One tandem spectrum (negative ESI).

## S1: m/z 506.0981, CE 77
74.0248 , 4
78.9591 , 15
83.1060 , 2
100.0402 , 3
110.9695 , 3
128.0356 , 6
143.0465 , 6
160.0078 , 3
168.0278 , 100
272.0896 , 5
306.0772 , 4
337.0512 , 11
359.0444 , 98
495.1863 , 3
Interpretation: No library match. Formula: undetermined. Small ions: 143.0465 C5H7N2O3-, 128.0356 C5H6NO3-. RT 430 s.

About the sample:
Species: Mus musculus
Instrument: Thermo orbitrap exploris 240
Study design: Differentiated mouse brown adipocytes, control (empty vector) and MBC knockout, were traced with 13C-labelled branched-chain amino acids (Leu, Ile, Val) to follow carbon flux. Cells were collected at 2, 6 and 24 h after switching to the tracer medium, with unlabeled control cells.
Sample: material: differentiated brown adipocytes; genotype: control (empty vector); treatment: unlabeled BCAA; chromatography: HILIC; ACQUITY UPLC BEH Amide (100 × 2.1mm, 1.7um)
Data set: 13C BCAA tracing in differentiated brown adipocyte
